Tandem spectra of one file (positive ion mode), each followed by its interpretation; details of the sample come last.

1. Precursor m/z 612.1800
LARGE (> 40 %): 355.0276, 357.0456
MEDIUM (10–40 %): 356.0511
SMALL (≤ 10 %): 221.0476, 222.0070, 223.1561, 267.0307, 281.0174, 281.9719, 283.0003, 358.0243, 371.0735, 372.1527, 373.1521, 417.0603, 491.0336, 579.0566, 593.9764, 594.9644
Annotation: Reads as siloxane background ion. This scan alone may not settle the call. RT = 1224 s

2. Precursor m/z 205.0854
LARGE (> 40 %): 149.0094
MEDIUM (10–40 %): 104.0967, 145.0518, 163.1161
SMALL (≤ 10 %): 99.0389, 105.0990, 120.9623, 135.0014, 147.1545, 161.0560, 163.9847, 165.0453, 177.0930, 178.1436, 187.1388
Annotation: Composition C12H13O3+; not identified further. This scan alone may not settle the call. Much of the strong signal is not assigned to this ion. RT = 1227 s

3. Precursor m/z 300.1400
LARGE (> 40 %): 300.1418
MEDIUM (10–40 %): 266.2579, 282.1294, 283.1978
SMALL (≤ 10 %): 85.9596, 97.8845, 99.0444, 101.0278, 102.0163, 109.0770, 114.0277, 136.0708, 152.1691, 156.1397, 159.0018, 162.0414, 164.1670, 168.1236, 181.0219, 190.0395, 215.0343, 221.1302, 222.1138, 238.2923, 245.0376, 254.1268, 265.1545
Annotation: Neutral losses: H2O to 282.1294. By mass alone: 156.1397 C9H18NO+, 109.0770 C6H9N2+. RT = 1227 s

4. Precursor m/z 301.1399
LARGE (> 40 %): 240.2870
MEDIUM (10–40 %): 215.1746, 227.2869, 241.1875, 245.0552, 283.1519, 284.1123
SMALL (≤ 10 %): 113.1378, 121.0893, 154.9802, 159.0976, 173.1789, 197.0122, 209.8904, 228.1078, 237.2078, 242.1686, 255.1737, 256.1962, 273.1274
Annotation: Composition C16H22NaO4+; not identified further. This ion alone may not settle the call. RT = 1236 s

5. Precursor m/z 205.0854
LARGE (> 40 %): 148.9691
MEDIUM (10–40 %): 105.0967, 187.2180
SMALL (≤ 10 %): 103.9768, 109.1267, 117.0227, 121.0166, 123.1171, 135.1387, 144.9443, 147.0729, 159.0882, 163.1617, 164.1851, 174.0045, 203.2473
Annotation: Ion formula probably C12H13O3+. This scan alone may not settle the call. Much of the strong signal is not assigned to this ion. RT = 1253 s

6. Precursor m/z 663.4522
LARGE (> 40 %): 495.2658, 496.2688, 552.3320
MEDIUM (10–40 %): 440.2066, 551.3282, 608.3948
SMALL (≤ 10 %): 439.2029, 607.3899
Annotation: [M+H]+ of C42H63O4P, probably Tris(2,4-di-tert-butylphenyl)phosphate, CC(C)(C)c1ccc(OP(=O)(Oc2ccc(C(C)(C)C)cc2C(C)(C)C)Oc2ccc(C(C)(C)C)cc2C(C)(C)C)c(C(C)(C)C)c1. RT = 1261 s

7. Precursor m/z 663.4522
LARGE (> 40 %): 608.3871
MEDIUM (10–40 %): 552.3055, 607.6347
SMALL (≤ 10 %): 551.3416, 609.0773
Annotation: Composition C42H64O4P+; not identified further. This scan alone may not settle the call. Much of the strong signal is not assigned to this ion. RT = 1261 s

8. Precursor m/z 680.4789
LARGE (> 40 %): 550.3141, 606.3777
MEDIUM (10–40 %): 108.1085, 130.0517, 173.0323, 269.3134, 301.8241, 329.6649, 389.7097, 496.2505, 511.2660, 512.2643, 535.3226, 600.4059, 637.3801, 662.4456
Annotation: Ion formula probably C42H67NO4P+. This ion alone may not settle the call. RT = 1268 s

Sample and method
MS platform: LTQ Velos ETD
Study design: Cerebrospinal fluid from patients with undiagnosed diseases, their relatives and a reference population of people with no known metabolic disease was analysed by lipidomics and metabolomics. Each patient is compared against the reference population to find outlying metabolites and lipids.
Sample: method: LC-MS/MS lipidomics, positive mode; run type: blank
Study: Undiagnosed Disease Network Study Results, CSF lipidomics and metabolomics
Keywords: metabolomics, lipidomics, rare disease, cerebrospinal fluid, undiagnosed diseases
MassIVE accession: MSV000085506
